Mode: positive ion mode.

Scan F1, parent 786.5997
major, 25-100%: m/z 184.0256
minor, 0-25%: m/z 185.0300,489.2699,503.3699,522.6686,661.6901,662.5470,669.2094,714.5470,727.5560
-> Tentative composition C44H85NO8P+. Observed at 57.9 min.

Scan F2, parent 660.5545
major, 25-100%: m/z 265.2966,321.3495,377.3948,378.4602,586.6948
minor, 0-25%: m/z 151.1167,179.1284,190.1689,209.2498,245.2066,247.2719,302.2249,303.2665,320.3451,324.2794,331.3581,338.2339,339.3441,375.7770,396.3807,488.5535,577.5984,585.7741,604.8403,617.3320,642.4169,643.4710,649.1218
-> Tentative composition C41H74NO5+. This scan alone may not settle the call. Observed at 57.9 min.

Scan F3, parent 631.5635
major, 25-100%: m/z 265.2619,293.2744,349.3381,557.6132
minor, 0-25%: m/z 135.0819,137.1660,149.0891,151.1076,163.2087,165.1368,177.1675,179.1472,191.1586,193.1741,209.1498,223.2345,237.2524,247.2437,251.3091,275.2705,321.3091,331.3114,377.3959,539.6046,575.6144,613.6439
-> Composition C41H75O4+; not identified further. This scan alone may not settle the call. Observed at 57.9 min.

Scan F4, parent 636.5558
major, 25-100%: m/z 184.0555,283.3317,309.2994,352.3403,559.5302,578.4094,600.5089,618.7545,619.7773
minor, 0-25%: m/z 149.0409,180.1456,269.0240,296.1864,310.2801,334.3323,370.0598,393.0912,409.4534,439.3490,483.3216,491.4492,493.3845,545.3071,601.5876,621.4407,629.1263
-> Tentative composition C39H74NO5+. Observed at 58.0 min.

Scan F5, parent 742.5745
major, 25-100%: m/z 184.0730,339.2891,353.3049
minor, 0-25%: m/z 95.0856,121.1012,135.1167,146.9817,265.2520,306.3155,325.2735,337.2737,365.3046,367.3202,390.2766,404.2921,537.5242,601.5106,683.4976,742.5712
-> Tentative composition C42H81NO7P+. Observed at 58.1 min.
Assigned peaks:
m/z 742.5712 C42H81NO7P+ precursor
m/z 537.5242 C35H69O3+
m/z 404.2921 C21H43NO4P+
m/z 390.2766 C20H41NO4P+
m/z 367.3202 C23H43O3+
m/z 365.3046 C23H41O3+
m/z 353.3049 C22H41O3+
m/z 339.2891 C21H39O3+
m/z 337.2737 C21H37O3+
m/z 325.2735 C20H37O3+
m/z 184.0730 C5H15NO4P+

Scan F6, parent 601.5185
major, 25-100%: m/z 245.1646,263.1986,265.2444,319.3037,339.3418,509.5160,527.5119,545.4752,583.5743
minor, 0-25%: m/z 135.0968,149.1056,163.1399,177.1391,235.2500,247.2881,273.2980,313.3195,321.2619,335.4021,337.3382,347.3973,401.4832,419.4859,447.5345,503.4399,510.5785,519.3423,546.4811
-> Tentative composition C39H69O4+. Observed at 58.1 min.

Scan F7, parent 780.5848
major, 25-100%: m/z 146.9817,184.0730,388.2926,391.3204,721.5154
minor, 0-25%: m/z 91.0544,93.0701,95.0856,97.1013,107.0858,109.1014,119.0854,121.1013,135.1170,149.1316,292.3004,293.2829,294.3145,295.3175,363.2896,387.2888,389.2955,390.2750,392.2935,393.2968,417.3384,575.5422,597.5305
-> Small ions: 135.1170 C10H15+, 121.1013 C9H13+, 119.0854 C9H11+, 109.1014 C8H13+, 107.0858 C8H11+, 97.1013 C7H13+, 95.0856 C7H11+, 93.0701 C7H9+, 91.0544 C7H7+. No confident formula. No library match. Observed at 58.2 min.

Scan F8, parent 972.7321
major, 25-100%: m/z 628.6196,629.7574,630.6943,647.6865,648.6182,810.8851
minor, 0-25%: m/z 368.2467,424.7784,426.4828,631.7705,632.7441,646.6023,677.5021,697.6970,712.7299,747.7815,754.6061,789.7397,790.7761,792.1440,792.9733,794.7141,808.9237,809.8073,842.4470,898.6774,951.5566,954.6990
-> Tentative composition C54H102NO13+. This scan alone may not settle the call. Observed at 58.2 min.

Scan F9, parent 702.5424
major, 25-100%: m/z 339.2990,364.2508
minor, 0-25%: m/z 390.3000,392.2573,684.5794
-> Tentative composition C39H77NO7P+. This scan alone may not settle the call. Observed at 58.3 min.

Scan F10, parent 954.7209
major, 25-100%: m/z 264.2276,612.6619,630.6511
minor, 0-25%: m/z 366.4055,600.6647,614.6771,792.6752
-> Composition C54H100NO12+; not identified further. This scan alone may not settle the call. Observed at 58.3 min.

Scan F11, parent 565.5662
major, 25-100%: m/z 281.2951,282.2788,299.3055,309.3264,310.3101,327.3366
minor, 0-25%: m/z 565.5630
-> Tentatively N-[2-(hexadecanoylamino)ethyl]octadecanamide, CCCCCCCCCCCCCCCCCC(=O)NCCNC(=O)CCCCCCCCCCCCCCC or a related isomer (C36H72N2O2, [M+H]+). Class: Fatty Acyls. Observed at 58.6 min.
Assigned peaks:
m/z 565.5630 C36H73N2O2+ precursor
m/z 327.3366 C20H43N2O+
m/z 310.3101 C20H40NO+
m/z 309.3264 C20H41N2+
m/z 299.3055 C18H39N2O+
m/z 282.2788 C18H36NO+
m/z 281.2951 C18H37N2+
Possible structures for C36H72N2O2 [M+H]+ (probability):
N-[2-(hexadecanoylamino)ethyl]octadecanamide, CCCCCCCCCCCCCCCCCC(=O)NCCNC(=O)CCCCCCCCCCCCCCC 44%
other 56%

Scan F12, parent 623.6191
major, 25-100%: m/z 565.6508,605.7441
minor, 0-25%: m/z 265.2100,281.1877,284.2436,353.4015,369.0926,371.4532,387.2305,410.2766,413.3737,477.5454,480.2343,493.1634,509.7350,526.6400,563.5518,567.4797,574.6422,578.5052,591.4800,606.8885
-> Likely inorganic or metal-containing ion. This scan alone may not settle the call. Observed at 58.7 min.

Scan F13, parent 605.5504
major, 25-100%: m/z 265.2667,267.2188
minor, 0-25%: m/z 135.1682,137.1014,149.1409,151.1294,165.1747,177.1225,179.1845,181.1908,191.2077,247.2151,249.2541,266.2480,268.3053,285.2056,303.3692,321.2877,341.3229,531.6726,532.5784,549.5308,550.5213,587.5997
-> Composition C39H73O4+; not identified further. This scan alone may not settle the call. Observed at 58.7 min.

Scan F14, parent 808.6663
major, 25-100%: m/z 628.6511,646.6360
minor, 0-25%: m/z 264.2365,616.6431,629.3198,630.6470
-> Composition C48H90NO8+; not identified further. Class: Sphingolipids. This scan alone may not settle the call. Observed at 58.7 min.

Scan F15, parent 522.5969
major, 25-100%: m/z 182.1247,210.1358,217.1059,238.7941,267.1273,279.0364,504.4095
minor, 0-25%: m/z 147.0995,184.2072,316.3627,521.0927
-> Tentative composition C36H76N+. Observed at 58.8 min.

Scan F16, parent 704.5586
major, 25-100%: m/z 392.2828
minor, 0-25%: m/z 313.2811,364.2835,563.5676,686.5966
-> Composition C39H79NO7P+; not identified further. This scan alone may not settle the call. Much of the strong signal is not assigned to this ion. Observed at 58.9 min.

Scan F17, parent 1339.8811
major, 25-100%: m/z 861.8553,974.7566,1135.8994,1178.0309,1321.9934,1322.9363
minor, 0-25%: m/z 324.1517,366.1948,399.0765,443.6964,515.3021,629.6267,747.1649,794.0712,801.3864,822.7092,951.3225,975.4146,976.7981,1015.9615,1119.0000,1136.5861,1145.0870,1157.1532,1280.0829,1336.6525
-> Tentative composition C68H127N2O23+. This ion alone may not settle the call. Much of the strong signal is not assigned to this ion. Observed at 58.9 min.

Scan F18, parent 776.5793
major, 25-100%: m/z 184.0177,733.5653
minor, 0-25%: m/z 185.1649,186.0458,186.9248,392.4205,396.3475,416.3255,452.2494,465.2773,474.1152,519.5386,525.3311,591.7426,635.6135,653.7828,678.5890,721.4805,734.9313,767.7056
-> Composition C42H83NO9P+; not identified further. This scan alone may not settle the call. Observed at 59.0 min.

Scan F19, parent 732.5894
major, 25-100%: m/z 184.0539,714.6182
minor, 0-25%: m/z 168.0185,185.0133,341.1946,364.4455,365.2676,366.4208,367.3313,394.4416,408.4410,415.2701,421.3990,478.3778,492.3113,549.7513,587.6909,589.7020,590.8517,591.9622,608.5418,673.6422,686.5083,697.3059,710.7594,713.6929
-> Tentative composition C41H83NO7P+. Observed at 59.0 min.

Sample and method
Sample origin: Homo sapiens
MS platform: LTQ Orbitrap Velos
Run details: material: cultured lung cells, lipid extract; strain: Calu-3; time: 36 h; extract: MPLEx chloroform/methanol, organic phase (lipids); treatment: mock infection; method: lipidomics LC-MS/MS, positive mode, C18 column, LTQ Orbitrap Velos
Project: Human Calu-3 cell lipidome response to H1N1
Keywords: omics, lipidomics, H7N9
